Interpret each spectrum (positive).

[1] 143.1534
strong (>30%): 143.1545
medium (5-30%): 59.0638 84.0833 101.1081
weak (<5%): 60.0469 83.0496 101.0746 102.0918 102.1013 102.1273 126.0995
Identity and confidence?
C8H19N2+; most likely C8H18N2 as [M+H]+. No structure assigned. tR 3.0 min.

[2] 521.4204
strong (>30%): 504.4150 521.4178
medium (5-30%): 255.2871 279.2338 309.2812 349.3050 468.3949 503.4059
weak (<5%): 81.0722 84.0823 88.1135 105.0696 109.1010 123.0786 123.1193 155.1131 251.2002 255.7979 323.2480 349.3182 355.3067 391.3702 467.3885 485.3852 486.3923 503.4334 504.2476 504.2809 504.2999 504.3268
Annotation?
By mass alone: 109.1010 C8H13+, 105.0696 C8H9+. Formula: undetermined. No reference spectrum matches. tR 3.0 min.

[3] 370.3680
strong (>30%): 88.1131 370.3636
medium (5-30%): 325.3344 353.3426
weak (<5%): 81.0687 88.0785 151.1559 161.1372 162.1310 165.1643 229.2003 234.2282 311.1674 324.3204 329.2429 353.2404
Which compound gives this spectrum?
Mass differences fit NH3 to 353.3426. Ranked ion formulas (unconfirmed): C23H48NO2+ 0.81. The first would be C23H47NO2 as [M+H]+. Assuming C23H48NO2+: assigned ions: 353.3426 C23H45O2+, 88.1131 C5H14N+. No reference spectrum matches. tR 3.0 min.

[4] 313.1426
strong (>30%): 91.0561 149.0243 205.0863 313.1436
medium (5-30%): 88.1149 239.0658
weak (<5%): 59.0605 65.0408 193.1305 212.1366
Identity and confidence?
Likely Benzyl butyl phthalate, CCCCOC(=O)c1ccccc1C(=O)OCc1ccccc1 or a close isomer (C19H20O4, [M+H]+). This scan alone may not settle the call. (p = 0.80). tR 3.0 min.
Structure candidates for C19H20O4 [M+H]+, most likely first: 80% Benzyl butyl phthalate, CCCCOC(=O)c1ccccc1C(=O)OCc1ccccc1; 20% other
Peaks: 313.1436 C19H21O4+ precursor; 205.0863 C12H13O3+; 149.0243 C8H5O3+

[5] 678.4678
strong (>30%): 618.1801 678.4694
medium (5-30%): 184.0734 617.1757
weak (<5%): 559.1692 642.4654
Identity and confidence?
Tentative composition C35H69NO9P+. tR 3.0 min.

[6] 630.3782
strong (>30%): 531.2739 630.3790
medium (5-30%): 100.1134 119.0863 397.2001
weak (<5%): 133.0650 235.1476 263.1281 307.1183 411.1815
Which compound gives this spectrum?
By mass alone: 119.0863 C9H11+. Ranked ion formulas (unconfirmed): C32H57NO9P+ 0.21; C39H52NO6+ 0.18. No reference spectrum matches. tR 3.0 min.

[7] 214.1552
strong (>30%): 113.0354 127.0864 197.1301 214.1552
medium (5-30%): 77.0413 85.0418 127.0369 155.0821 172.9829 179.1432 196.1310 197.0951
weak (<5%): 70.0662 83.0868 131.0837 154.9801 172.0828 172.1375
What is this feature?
Tentative composition C10H20N3O2+. This scan alone may not settle the call. tR 3.1 min.

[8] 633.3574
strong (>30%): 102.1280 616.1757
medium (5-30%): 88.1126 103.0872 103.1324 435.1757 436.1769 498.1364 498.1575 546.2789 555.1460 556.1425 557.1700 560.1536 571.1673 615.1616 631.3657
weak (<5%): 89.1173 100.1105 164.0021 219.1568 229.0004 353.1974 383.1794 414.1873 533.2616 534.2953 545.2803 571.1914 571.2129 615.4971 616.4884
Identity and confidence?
By mass alone: 103.0872 C4H11N2O+, 102.1280 C6H16N+, 88.1126 C5H14N+. Formula: undetermined. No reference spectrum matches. tR 3.0 min.

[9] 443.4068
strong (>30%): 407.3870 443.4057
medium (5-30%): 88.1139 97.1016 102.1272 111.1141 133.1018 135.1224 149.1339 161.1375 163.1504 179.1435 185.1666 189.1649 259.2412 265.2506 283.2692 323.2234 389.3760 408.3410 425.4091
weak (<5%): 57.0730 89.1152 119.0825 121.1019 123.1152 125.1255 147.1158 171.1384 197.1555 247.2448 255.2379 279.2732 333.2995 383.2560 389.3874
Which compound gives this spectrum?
Composition C27H55O4+; not identified further. This scan alone may not settle the call. (p = 0.91). tR 3.0 min.
Peaks: 443.4057 C27H55O4+ precursor; 407.3870 C27H51O2+ (loss of 2 H2O); 389.3760 C27H49O+ (loss of 3 H2O); 189.1649 C14H21+; 179.1435 C12H19O+; 133.1018 C10H13+; 121.1019 C9H13+; 97.1016 C7H13+

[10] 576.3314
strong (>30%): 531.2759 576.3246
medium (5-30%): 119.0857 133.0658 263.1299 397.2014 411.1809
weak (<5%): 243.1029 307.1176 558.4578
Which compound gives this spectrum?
Mass differences fit C2H7N to 531.2759. By mass alone: 119.0857 C9H11+. Formula: undetermined. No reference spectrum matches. tR 3.0 min.

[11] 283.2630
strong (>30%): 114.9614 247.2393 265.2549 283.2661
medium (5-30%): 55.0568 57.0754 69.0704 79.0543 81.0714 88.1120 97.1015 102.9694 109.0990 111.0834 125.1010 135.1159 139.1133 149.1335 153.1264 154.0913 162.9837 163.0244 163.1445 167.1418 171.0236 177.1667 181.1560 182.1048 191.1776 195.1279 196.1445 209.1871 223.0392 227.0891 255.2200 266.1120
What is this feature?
By mass alone: 97.1015 C7H13+, 79.0543 C6H7+, 69.0704 C5H9+. Formula: undetermined. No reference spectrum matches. tR 3.0 min.

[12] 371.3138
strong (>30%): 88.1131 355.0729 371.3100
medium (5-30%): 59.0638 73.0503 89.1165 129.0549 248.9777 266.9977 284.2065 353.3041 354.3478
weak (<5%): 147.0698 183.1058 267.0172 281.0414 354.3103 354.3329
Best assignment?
Tentative composition C22H43O4+. This scan alone may not settle the call. Much of the strong signal is not assigned to this ion. tR 3.0 min.

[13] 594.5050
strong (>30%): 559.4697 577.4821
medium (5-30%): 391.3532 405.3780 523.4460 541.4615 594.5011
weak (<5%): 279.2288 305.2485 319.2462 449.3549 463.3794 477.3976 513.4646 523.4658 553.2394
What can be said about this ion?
C36H68NO5+; most likely C36H64O5 as [M+NH4]+. No structure assigned. (p = 0.86). tR 3.0 min.
Peaks: 577.4821 C36H65O5+ (loss of NH3); 559.4697 C36H63O4+ (loss of H2O + NH3); 541.4615 C36H61O3+ (loss of 2 H2O + NH3)

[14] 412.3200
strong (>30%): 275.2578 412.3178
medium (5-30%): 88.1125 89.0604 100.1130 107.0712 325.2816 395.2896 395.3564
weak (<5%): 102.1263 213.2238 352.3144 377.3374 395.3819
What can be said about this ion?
By mass alone: 107.0712 C4H11O3+, 100.1130 C6H14N+, 89.0604 C4H9O2+, 88.1125 C5H14N+. Formula: undetermined. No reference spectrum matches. tR 3.1 min.

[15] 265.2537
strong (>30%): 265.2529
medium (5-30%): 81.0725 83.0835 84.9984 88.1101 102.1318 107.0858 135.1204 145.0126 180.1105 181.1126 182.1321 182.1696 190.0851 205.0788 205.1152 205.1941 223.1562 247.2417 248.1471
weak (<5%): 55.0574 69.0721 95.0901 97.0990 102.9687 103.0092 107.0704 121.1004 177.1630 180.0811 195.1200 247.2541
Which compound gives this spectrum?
By mass alone: 107.0858 C8H11+. Formula: undetermined. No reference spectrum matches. tR 3.0 min.

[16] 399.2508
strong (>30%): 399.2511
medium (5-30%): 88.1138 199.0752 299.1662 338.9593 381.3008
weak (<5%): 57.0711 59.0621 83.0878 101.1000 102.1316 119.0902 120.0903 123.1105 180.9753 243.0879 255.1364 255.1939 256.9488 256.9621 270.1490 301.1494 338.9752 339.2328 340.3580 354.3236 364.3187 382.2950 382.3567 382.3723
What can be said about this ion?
Tentative composition C18H40O7P+. tR 3.0 min.

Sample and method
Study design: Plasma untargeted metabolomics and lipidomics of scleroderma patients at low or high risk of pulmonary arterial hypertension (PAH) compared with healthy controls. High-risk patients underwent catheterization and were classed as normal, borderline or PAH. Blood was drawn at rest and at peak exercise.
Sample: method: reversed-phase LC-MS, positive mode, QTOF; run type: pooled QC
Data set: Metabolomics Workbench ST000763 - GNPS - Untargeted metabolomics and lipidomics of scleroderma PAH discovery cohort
